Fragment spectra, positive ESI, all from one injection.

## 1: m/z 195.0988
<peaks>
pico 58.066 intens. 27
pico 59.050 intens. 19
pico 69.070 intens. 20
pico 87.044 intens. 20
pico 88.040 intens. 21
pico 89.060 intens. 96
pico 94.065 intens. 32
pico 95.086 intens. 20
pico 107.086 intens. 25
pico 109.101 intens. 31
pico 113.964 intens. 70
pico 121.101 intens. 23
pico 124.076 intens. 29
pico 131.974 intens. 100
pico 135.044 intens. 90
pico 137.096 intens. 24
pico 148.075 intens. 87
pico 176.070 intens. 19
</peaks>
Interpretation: Low-mass fragments fit 124.076 C7H10NO+, 109.101 C8H13+, 89.060 C4H9O2+. Possible markers: 89.060 (polyethylene glycol unit). Formula: undetermined. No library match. RT 11.6 min.

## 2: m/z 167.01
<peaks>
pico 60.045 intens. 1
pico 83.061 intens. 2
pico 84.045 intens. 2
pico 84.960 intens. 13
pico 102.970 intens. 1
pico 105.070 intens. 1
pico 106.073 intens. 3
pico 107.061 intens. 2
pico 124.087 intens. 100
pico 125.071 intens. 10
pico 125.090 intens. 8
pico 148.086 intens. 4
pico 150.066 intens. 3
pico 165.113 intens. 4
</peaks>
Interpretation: Formula: undetermined. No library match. RT 11.6 min.

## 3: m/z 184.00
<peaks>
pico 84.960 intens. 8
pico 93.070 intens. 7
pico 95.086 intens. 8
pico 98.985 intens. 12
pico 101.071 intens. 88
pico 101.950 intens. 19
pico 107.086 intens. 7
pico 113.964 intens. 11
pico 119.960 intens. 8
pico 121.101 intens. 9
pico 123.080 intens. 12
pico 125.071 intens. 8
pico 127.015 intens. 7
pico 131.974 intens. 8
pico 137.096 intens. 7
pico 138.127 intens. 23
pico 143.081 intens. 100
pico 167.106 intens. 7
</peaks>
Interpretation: Formula: undetermined. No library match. RT 11.5 min.

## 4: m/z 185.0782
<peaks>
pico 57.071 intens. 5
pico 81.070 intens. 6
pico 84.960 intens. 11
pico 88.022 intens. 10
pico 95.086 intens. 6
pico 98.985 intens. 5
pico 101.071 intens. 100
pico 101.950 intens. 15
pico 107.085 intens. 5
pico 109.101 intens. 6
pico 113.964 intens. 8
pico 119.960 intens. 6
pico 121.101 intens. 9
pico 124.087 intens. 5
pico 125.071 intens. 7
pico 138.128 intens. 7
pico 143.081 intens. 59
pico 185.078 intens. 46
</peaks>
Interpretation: Low-mass fragments fit 125.071 C6H9N2O+, 57.071 C4H9+. Formula: undetermined. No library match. RT 11.5 min.

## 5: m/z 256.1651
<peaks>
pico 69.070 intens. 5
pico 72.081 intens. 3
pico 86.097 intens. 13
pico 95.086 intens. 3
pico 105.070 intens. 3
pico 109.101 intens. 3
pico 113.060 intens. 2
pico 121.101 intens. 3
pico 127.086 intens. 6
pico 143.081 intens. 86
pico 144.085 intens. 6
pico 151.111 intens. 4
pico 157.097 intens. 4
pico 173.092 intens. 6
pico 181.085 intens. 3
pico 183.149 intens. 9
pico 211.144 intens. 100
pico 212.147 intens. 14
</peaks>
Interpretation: Low-mass fragments fit 86.097 C5H12N+, 69.070 C5H9+. Formula: undetermined. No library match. RT 11.6 min.

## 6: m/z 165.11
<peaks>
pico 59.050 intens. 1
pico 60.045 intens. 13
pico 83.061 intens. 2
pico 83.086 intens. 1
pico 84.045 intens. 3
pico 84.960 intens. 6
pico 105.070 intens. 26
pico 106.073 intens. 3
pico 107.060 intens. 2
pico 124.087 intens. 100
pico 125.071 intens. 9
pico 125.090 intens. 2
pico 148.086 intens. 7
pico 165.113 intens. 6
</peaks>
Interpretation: Formula: undetermined. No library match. RT 11.6 min.

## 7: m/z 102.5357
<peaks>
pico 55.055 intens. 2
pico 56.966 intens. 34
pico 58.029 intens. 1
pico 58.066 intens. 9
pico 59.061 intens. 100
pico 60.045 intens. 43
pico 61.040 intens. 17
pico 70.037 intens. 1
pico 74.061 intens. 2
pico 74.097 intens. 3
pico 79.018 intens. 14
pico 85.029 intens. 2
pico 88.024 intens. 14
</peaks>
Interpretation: Formula: undetermined. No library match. RT 11.6 min.

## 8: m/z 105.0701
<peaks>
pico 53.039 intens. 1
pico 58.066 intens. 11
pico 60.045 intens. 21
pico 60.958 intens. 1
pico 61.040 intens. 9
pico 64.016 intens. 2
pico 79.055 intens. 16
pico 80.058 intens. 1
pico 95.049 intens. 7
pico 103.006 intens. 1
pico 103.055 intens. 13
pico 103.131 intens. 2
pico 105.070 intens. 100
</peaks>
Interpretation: Low-mass fragments fit 103.055 C8H7+, 79.055 C6H7+. Formula: undetermined. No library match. RT 11.6 min.

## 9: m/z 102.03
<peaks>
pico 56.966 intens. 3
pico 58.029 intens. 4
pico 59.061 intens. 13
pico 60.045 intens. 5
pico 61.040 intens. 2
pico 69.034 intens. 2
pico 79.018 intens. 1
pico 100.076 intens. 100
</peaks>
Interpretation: Formula: undetermined. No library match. RT 11.7 min.

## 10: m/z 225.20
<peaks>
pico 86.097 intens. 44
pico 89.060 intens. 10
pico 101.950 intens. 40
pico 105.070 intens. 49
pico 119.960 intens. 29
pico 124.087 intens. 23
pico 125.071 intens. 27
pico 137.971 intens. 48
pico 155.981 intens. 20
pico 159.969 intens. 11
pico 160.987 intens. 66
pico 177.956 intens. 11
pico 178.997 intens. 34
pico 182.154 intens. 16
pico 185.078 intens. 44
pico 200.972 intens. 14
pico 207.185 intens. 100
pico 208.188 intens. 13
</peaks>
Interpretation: Formula: undetermined. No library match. RT 11.6 min.

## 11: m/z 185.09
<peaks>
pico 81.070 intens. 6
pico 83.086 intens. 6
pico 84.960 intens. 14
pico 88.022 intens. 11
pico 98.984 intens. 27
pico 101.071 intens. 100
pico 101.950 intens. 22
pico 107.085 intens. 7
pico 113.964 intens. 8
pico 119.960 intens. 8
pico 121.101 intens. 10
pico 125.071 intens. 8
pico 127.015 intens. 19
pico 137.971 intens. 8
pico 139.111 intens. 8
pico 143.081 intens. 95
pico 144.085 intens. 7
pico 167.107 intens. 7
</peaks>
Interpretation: Low-mass fragments fit 101.071 C4H9N2O+. Formula: undetermined. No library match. RT 11.7 min.

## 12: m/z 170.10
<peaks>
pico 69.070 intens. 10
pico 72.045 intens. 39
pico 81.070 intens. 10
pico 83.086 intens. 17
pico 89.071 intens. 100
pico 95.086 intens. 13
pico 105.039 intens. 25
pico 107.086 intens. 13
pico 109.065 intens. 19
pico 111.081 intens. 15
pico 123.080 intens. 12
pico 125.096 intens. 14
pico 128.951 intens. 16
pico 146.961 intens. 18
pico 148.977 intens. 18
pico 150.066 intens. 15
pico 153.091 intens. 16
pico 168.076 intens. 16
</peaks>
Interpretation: Low-mass fragments fit 95.086 C7H11+, 89.071 C3H9N2O+, 83.086 C6H11+. Formula: undetermined. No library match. RT 11.6 min.

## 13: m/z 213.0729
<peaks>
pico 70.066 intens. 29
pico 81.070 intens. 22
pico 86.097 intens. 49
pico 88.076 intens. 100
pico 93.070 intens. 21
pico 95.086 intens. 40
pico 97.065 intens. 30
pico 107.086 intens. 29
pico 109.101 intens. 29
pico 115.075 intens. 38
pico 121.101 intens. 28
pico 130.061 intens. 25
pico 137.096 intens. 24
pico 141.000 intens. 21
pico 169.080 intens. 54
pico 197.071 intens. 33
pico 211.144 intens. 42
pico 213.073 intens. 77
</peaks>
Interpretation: Low-mass fragments fit 115.075 C6H11O2+, 97.065 C6H9O+, 81.070 C6H9+. Formula: undetermined. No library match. RT 11.6 min.

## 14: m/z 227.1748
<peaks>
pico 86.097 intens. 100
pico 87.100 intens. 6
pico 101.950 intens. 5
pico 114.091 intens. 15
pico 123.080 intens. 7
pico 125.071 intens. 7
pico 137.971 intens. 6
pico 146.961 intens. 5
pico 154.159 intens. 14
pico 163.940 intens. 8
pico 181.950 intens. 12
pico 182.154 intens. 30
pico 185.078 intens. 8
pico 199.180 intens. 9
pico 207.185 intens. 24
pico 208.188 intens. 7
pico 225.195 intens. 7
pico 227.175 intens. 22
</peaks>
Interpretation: Low-mass fragments fit 123.080 C8H11O+, 114.091 C6H12NO+, 86.097 C5H12N+. Possible markers: 86.097 (leucine or isoleucine immonium). Formula: undetermined. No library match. RT 11.6 min.

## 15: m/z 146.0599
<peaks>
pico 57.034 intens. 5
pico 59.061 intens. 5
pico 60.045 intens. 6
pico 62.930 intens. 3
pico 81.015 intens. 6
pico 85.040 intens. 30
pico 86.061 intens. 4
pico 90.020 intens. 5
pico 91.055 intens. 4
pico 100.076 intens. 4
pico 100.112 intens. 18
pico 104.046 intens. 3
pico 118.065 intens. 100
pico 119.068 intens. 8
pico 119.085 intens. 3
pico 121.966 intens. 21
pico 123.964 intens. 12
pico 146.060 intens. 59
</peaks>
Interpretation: Low-mass fragments fit 118.065 C8H8N+, 57.034 C3H5O+. Formula: undetermined. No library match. RT 11.7 min.

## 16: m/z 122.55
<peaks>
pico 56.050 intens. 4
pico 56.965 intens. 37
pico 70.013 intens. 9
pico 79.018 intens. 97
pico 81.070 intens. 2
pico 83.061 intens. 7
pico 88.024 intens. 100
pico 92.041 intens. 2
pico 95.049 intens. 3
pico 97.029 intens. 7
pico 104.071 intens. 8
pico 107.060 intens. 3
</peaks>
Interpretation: Formula: undetermined. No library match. RT 11.5 min.

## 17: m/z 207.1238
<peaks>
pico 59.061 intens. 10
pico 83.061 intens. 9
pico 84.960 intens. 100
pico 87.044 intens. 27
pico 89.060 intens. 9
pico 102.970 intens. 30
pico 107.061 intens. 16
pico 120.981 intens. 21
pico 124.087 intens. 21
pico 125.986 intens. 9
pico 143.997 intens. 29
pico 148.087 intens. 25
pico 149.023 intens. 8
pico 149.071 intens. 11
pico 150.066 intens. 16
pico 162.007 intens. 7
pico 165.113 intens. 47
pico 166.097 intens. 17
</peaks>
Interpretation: Low-mass fragments fit 124.087 C6H10N3+, 107.061 C6H7N2+, 87.044 C4H7O2+. Formula: undetermined. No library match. RT 11.7 min.

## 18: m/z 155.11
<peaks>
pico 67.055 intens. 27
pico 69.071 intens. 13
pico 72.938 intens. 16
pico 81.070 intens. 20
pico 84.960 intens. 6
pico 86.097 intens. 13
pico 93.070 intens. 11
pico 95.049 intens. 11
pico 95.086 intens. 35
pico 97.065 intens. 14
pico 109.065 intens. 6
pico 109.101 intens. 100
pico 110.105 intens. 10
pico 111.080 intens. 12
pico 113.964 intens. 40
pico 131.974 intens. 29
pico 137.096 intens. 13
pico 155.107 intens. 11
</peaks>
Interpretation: Formula: undetermined. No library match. RT 11.5 min.

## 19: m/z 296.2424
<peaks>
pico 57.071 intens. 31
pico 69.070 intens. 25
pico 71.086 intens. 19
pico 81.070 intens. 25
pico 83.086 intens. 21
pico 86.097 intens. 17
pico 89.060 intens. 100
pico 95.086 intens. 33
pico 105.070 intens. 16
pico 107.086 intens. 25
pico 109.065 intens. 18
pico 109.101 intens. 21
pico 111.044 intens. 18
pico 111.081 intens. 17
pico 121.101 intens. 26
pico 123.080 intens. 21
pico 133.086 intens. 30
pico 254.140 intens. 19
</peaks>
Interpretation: Low-mass fragments fit 121.101 C9H13+, 95.086 C7H11+, 89.060 C4H9O2+. Possible markers: 89.060 (polyethylene glycol unit). Formula: undetermined. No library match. RT 11.6 min.

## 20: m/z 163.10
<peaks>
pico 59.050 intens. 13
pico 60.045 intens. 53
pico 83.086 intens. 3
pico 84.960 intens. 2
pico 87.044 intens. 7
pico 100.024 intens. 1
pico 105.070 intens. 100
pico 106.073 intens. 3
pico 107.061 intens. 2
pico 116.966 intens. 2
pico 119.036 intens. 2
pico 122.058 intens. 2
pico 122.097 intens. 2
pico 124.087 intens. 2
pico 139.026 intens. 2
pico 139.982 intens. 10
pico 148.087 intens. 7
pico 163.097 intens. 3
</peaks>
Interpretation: Low-mass fragments fit 105.070 C8H9+. Formula: undetermined. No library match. RT 11.6 min.

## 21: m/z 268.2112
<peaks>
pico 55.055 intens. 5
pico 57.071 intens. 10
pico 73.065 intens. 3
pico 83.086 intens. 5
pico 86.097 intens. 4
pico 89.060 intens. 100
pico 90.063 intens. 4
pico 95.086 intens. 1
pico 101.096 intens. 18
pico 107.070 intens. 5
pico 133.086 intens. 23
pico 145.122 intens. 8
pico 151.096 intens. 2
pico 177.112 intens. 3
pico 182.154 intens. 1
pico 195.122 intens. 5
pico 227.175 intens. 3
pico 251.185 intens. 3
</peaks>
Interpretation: Low-mass fragments fit 83.086 C6H11+, 57.071 C4H9+, 55.055 C4H7+. Formula: undetermined. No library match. RT 11.6 min.

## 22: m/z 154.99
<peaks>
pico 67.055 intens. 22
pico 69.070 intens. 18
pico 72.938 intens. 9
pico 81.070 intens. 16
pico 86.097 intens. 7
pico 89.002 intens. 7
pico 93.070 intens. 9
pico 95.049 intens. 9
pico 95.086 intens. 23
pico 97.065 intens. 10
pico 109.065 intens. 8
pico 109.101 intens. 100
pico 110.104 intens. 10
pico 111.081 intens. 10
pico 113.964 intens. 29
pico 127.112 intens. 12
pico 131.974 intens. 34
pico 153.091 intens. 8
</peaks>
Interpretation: Formula: undetermined. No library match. RT 11.6 min.

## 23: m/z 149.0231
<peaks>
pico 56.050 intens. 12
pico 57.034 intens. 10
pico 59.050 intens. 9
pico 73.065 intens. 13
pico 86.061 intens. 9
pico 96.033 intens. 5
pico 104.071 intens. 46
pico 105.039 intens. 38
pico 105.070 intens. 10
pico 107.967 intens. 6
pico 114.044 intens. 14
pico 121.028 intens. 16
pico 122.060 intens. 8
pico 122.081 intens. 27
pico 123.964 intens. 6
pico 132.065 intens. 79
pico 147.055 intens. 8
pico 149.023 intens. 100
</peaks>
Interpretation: Low-mass fragments fit 86.061 C4H8NO+, 57.034 C3H5O+. Formula: undetermined. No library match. RT 11.7 min.

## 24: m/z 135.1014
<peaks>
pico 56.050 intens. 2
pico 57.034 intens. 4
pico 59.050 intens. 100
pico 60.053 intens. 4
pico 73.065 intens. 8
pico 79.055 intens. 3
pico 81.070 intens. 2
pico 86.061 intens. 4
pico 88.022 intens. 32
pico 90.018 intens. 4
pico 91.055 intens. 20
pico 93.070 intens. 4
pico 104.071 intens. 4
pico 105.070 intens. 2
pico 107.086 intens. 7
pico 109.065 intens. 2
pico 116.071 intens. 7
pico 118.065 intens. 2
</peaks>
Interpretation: Low-mass fragments fit 73.065 C4H9O+, 59.050 C3H7O+. Formula: undetermined. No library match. RT 11.7 min.

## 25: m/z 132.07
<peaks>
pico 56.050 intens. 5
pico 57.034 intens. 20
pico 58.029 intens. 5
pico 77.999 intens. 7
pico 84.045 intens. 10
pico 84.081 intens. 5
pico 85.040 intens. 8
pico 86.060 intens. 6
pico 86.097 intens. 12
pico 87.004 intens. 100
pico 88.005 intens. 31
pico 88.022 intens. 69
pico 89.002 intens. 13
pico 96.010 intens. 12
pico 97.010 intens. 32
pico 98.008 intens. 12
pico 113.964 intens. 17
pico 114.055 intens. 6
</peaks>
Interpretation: Low-mass fragments fit 86.097 C5H12N+. Formula: undetermined. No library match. RT 11.5 min.

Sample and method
Source: Nostoc punctiforme
MS platform: Q Exactive
Preparation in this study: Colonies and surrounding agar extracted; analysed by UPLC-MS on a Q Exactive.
Strain: ATCC 29133 (PCC 73102)
Genotype: pks2 knockout
Medium: BG110 agar (no nitrogen)
Extract: colony and surrounding agar
Data set: Nostoc punctiforme ATCC 29133
